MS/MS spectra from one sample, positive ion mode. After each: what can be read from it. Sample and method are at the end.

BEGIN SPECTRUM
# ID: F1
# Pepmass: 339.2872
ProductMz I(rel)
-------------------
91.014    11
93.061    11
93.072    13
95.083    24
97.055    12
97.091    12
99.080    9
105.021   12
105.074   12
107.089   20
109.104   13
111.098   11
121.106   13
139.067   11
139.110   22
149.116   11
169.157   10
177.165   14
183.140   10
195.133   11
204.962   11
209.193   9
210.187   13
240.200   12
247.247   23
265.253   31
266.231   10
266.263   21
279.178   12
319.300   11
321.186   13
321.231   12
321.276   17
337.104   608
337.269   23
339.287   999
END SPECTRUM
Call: Tentative composition C21H39O3+. A better scan would help confirm this. Retention time: 7.3 min.

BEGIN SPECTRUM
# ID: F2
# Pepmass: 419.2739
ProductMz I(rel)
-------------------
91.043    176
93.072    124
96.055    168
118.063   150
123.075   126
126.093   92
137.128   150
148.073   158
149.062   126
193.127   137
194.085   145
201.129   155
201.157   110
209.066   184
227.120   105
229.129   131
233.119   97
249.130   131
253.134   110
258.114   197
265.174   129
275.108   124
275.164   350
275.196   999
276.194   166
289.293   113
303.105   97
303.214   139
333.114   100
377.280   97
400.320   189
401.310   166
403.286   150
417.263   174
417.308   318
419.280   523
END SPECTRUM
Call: Small ions: 126.093 C7H12NO+, 93.072 C7H9+. Retention time: 7.4 min.

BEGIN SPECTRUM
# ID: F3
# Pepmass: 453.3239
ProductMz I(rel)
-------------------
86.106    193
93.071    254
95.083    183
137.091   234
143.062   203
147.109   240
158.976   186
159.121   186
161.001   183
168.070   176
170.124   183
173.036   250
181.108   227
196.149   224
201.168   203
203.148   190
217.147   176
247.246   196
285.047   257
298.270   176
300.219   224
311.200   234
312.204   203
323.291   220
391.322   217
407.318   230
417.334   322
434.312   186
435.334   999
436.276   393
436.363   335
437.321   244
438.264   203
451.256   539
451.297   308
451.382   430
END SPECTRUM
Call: Losses from the precursor: CH2O2 to 407.318. Small ions: 93.071 C7H9+. Retention time: 7.4 min.

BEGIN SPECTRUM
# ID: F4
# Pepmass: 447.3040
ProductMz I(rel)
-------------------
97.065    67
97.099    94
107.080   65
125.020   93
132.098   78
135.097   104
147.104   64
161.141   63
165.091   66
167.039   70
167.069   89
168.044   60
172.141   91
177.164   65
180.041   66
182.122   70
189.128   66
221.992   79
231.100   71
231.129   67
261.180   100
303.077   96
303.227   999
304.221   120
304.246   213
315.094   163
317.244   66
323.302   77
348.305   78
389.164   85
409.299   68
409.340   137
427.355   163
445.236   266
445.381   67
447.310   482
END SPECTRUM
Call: Small ions: 161.141 C6H17N4O+, 107.080 C3H11N2O2+, 97.099 C7H13+. Retention time: 7.8 min.

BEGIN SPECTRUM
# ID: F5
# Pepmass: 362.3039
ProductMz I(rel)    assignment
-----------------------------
95.084    60        C7H11+
97.045    82
97.099    20
98.060    999       C5H8NO+
99.058    35
100.053   19
105.039   52
127.104   40
150.138   55
163.071   133
164.078   86
221.131   46
247.242   50        C18H31+
264.273   33
265.234   28
265.264   90
266.253   36
268.898   21
360.329   30
360.375   21
END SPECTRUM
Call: Tentative composition C23H40NO2+. Retention time: 8.5 min.

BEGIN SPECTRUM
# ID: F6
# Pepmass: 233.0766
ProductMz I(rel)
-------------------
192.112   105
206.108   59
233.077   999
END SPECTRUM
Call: Tentative composition C11H14NaO4+. A better scan would help confirm this. Retention time: 8.7 min.

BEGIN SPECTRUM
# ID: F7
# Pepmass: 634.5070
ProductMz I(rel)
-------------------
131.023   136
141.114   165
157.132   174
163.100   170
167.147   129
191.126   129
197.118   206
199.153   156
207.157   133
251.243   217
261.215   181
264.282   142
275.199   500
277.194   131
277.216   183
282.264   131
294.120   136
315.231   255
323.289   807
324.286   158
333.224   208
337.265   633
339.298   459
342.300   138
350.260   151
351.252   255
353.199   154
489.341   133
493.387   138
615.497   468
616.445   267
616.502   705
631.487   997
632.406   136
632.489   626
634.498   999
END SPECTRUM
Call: Losses from the precursor: H2O to 616.502. Retention time: 9.2 min.

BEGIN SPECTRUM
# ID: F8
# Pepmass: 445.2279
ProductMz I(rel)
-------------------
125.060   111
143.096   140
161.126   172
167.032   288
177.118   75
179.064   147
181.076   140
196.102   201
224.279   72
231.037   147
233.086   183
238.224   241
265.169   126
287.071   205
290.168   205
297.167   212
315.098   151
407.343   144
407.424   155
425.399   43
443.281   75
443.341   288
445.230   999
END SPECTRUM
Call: Tentative composition C20H39NaO7P+. A better scan would help confirm this. Retention time: 9.2 min.

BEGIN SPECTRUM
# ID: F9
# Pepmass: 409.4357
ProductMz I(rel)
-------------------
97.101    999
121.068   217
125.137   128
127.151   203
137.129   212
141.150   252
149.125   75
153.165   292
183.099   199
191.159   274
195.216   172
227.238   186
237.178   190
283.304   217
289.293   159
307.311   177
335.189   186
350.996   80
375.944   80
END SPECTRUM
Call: Small ions: 153.165 C11H21+, 97.101 C7H13+. Retention time: 9.5 min.

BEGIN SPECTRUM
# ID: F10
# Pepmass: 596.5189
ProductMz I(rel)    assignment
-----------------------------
86.063    109
95.058    79
95.088    95
109.096   106
141.113   119
154.087   84        C8H12NO2+
161.139   65
166.133   116
169.156   73
171.089   108
183.133   206
221.111   78
226.155   113
243.204   63
245.232   65
251.221   101
252.184   57        C11H26NO5+
262.996   52
265.234   87
279.147   60
279.232   474       C18H31O2+
279.879   49
297.196   168
297.240   999       C18H33O3+
298.214   81
298.241   55
313.276   250       C19H37O3+
314.283   92        C22H36N+
317.206   65
338.277   60
510.343   52
562.492   51
565.442   49
577.483   97
579.431   49
579.513   73
END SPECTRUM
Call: Tentative composition C36H70NO5+. Retention time: 9.5 min.

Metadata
Organism: Homo sapiens
Mass spectrometer: maXis
Run details: treatment: decomposition of donor body outdoors; material: skin swab; method: reverse phase C18, positive ESI, maXis II; extract: 80% methanol; clinical group: deceased
Data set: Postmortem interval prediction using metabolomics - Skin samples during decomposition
